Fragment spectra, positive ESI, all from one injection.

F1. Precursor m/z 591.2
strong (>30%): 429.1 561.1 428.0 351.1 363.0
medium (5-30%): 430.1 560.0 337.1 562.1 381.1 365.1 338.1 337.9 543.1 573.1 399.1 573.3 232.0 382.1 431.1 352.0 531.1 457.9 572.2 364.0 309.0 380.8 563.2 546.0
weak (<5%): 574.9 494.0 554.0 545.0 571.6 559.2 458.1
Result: Tentative composition C27H36NaO13+. The call may need more than this one scan. Elutes at 32.9 min. Energy setting: 35.

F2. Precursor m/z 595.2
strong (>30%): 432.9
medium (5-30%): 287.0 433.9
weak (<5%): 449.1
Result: The ion is C27H31O15+. This scan alone may not settle the call. Elutes at 33.1 min. Energy setting: 35.

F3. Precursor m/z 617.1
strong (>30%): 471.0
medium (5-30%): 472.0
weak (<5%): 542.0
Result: The ion is C27H30NaO15+. Likely class: Flavonoids. Another ion of the same compound would help confirm this. Estimated probability 0.96. Elutes at 33.2 min. Energy setting: 35.

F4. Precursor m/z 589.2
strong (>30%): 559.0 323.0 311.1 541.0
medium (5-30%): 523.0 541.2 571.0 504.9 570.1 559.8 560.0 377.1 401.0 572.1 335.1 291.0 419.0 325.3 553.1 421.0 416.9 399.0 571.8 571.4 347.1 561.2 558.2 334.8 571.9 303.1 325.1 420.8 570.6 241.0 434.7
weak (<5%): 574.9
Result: Tentative composition C27H34NaO13+. The call may need more than this one scan. Elutes at 33.4 min. Energy setting: 35.

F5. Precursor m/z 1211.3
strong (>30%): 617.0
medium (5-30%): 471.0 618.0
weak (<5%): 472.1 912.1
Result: Tentative composition C54H60NaO30+. The call may need more than this one scan. Elutes at 34.0 min. Energy setting: 35.

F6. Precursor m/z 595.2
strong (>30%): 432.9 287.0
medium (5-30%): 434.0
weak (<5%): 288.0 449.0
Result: The ion is C27H31O15+. This scan alone may not settle the call. Elutes at 34.0 min. Energy setting: 35.

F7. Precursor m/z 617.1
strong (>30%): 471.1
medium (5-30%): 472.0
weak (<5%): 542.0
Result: The ion is C27H30NaO15+. Another ion of the same compound would help confirm this. Elutes at 34.0 min. Energy setting: 35.

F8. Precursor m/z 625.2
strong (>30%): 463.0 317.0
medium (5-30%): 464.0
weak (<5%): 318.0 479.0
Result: Tentative composition C28H33O16+. The call may need more than this one scan. Elutes at 34.3 min. Energy setting: 35.

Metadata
Organism listed for the study: Lotus japonicus
Acquired on: LTQ-FT (Thermo Fisher Scientific)
Run details: organism: Lotus japonicus; tissue: stem; ecotype: MG-20
Project: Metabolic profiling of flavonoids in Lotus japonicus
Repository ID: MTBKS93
